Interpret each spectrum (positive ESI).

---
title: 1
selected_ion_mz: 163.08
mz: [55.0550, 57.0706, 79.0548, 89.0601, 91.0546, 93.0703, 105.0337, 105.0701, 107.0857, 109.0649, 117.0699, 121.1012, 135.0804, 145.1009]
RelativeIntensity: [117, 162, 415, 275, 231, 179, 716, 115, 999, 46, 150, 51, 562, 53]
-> Not annotated. Observed at 3189 s.

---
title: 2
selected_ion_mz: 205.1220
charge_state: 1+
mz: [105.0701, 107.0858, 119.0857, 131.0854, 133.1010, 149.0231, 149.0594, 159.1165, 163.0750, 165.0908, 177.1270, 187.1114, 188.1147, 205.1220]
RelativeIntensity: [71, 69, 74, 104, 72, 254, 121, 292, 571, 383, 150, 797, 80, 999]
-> Low-mass fragments fit 165.0908 C10H13O2+, 159.1165 C12H15+, 133.1010 C10H13+, 131.0854 C10H11+, 119.0857 C9H11+, 107.0858 C8H11+, 105.0701 C8H9+. Observed at 3186 s.

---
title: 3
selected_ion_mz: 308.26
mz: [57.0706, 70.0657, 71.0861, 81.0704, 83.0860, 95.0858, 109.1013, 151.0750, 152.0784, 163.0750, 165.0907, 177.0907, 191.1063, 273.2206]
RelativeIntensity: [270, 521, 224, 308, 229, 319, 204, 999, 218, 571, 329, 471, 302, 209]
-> Low-mass fragments fit 109.1013 C8H13+, 95.0858 C7H11+. Observed at 3193 s.

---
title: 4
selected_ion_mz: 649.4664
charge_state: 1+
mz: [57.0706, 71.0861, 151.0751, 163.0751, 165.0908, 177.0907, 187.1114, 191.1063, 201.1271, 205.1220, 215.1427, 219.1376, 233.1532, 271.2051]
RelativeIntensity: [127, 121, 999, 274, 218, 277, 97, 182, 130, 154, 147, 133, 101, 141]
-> Low-mass fragments fit 165.0908 C10H13O2+, 151.0751 C9H11O2+. Observed at 3183 s.

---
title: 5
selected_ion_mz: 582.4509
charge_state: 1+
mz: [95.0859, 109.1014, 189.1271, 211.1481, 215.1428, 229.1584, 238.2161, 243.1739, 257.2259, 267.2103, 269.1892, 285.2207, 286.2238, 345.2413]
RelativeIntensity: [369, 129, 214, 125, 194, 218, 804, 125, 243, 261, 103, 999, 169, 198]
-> Low-mass fragments fit 109.1014 C8H13+, 95.0859 C7H11+. Observed at 3173 s.

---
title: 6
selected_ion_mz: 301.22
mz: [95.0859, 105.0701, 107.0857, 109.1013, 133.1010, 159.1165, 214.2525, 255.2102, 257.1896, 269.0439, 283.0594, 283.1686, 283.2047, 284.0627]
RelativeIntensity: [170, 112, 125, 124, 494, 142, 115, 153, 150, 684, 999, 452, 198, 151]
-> Low-mass fragments fit 109.1013 C8H13+, 95.0859 C7H11+. Observed at 3170 s.

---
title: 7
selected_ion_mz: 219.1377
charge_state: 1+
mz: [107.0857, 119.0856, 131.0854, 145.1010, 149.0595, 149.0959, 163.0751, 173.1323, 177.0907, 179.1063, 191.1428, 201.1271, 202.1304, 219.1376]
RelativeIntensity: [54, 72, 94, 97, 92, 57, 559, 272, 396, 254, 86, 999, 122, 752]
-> Low-mass fragments fit 173.1323 C13H17+, 149.0959 C10H13O+, 145.1010 C11H13+, 131.0854 C10H11+, 119.0856 C9H11+, 107.0857 C8H11+. Observed at 3185 s.

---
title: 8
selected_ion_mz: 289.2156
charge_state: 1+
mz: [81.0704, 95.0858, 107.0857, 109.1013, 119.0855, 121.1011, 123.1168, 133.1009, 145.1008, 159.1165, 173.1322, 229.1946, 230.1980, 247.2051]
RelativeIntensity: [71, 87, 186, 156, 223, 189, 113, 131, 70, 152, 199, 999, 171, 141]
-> Low-mass fragments fit 173.1322 C13H17+, 159.1165 C12H15+, 145.1008 C11H13+, 133.1009 C10H13+, 123.1168 C9H15+, 121.1011 C9H13+, 119.0855 C9H11+, 109.1013 C8H13+, 107.0857 C8H11+, 95.0858 C7H11+. Observed at 3171 s.

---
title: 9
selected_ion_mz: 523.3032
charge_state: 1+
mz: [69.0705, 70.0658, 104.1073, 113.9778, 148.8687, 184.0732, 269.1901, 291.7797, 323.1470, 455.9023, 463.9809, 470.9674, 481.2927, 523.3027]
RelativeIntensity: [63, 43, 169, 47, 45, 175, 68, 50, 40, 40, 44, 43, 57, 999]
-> Low-mass fragments fit 104.1073 C5H14NO+. Observed at 3195 s.

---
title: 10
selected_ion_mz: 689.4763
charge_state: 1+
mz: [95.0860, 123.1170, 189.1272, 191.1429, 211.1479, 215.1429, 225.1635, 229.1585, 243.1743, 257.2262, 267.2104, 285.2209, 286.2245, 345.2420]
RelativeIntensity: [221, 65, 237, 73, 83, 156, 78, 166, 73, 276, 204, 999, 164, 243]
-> Low-mass fragments fit 123.1170 C9H15+. Observed at 3173 s.

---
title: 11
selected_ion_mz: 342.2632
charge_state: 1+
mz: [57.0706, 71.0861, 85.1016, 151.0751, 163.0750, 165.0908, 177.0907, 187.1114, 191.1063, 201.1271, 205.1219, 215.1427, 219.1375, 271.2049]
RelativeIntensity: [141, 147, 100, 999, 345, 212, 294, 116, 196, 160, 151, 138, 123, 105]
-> Unknown. Observed at 3183 s.

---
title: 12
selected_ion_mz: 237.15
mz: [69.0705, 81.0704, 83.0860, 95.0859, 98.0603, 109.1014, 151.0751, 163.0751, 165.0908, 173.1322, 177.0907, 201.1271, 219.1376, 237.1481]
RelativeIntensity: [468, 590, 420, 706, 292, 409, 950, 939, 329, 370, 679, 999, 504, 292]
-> Low-mass fragments fit 173.1322 C13H17+, 165.0908 C10H13O2+, 151.0751 C9H11O2+, 109.1014 C8H13+, 95.0859 C7H11+. Observed at 3186 s.

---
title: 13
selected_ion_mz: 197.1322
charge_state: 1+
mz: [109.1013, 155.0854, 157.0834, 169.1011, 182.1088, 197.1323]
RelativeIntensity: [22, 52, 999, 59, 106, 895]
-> Low-mass fragments fit 169.1011 C13H13+, 155.0854 C12H11+. Observed at 3171 s.

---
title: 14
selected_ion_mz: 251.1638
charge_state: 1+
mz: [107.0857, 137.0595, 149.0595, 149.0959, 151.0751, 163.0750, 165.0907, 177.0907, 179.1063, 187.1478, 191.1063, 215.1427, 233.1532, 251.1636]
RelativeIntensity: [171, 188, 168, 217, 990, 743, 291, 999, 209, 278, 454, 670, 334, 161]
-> Low-mass fragments fit 165.0907 C10H13O2+, 151.0751 C9H11O2+, 149.0959 C10H13O+, 137.0595 C8H9O2+, 107.0857 C8H11+. Observed at 3184 s.

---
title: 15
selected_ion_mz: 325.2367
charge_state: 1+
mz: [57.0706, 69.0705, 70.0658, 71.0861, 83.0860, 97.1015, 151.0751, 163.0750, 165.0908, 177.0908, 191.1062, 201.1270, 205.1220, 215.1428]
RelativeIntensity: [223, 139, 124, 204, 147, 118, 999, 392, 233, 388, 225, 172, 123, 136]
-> Low-mass fragments fit 165.0908 C10H13O2+, 151.0751 C9H11O2+, 97.1015 C7H13+. Observed at 3200 s.

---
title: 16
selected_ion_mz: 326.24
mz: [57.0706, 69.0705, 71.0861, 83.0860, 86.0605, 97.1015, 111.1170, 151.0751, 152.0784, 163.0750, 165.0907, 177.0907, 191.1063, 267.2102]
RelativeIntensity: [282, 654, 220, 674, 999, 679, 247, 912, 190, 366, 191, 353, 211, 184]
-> Low-mass fragments fit 111.1170 C8H15+, 97.1015 C7H13+. Observed at 3182 s.

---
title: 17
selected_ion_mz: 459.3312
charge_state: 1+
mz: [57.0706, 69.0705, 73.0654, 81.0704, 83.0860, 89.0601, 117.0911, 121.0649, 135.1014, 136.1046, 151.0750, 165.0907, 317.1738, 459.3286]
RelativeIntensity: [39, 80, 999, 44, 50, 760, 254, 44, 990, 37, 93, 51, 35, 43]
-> Low-mass fragments fit 135.1014 C6H15O3+, 117.0911 C6H13O2+. Observed at 3188 s.

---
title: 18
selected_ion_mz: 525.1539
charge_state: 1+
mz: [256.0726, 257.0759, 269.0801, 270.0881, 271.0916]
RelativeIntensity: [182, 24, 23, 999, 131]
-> Unassigned. Observed at 3172 s.

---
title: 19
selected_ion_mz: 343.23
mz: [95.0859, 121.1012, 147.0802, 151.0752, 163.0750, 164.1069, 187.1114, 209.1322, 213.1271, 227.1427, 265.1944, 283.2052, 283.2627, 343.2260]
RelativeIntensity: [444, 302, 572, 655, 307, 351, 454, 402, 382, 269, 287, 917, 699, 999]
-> Low-mass fragments fit 121.1012 C9H13+, 95.0859 C7H11+. Observed at 3199 s.

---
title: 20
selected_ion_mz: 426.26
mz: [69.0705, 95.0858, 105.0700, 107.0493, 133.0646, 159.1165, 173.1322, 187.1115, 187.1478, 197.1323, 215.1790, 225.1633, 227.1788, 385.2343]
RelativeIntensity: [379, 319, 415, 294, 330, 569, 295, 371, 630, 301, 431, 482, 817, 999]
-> Low-mass fragments fit 173.1322 C13H17+, 159.1165 C12H15+, 107.0493 C7H7O+, 105.0700 C8H9+, 95.0858 C7H11+. Observed at 3191 s.

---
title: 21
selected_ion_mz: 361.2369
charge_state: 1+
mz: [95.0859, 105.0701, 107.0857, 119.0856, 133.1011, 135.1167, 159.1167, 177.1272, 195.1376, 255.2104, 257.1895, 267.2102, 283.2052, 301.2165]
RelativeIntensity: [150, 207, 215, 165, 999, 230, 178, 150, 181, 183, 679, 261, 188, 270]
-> Low-mass fragments fit 159.1167 C12H15+, 135.1167 C10H15+, 133.1011 C10H13+, 119.0856 C9H11+, 107.0857 C8H11+, 105.0701 C8H9+, 95.0859 C7H11+. Observed at 3175 s.

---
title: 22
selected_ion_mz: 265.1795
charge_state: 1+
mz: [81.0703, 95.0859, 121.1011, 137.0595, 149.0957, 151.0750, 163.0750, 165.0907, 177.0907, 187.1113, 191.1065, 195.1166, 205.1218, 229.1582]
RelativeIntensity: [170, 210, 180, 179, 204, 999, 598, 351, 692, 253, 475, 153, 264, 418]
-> Low-mass fragments fit 149.0957 C10H13O+, 137.0595 C8H9O2+, 121.1011 C9H13+, 95.0859 C7H11+. Observed at 3189 s.

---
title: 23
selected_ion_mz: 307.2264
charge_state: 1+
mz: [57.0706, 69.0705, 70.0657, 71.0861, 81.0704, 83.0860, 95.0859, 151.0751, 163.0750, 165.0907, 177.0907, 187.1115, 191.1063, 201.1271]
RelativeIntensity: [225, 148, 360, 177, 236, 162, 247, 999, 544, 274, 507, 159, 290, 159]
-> Low-mass fragments fit 151.0751 C9H11O2+, 95.0859 C7H11+. Observed at 3181 s.

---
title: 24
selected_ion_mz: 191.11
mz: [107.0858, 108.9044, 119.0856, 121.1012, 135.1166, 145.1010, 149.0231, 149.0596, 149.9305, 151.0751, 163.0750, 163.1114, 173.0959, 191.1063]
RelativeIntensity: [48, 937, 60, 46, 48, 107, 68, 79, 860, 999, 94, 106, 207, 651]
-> Not annotated. Observed at 3188 s.

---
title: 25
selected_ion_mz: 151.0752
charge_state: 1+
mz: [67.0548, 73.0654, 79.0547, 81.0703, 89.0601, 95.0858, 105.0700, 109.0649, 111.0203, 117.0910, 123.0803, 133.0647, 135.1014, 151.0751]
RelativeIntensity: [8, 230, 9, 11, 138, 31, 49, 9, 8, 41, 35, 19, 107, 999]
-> Low-mass fragments fit 123.0803 C8H11O+, 105.0700 C8H9+, 95.0858 C7H11+, 89.0601 C4H9O2+. Observed at 3183 s.

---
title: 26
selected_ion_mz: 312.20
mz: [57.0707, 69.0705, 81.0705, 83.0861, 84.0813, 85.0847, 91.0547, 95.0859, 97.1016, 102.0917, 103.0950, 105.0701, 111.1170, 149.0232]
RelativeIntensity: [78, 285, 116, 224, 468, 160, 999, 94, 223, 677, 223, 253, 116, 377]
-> Low-mass fragments fit 111.1170 C8H15+, 105.0701 C8H9+, 102.0917 C5H12NO+. Observed at 3200 s.

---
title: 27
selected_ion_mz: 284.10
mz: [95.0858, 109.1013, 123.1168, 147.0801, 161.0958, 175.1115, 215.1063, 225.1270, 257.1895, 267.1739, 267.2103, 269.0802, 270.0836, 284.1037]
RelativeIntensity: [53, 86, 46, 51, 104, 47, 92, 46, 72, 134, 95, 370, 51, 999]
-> Low-mass fragments fit 109.1013 C8H13+, 95.0858 C7H11+. Observed at 3192 s.

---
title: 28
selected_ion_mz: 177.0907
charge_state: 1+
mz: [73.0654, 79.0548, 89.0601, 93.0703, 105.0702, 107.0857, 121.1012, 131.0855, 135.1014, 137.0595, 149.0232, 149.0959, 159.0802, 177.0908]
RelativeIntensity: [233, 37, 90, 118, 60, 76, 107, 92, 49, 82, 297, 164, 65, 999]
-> Low-mass fragments fit 149.0959 C10H13O+, 137.0595 C8H9O2+, 131.0855 C10H11+, 121.1012 C9H13+, 107.0857 C8H11+, 105.0702 C8H9+. Observed at 3187 s.

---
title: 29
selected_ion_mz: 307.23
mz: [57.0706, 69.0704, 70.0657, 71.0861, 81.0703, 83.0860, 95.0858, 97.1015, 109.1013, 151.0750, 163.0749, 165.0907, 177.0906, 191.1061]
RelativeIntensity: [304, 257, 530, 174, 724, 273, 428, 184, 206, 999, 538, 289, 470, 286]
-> Low-mass fragments fit 97.1015 C7H13+, 95.0858 C7H11+. Observed at 3202 s.

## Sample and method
Organism: Aspergillus wentii
Mass spectrometer: Q Exactive
Project: FAC-MS A terreus
Repository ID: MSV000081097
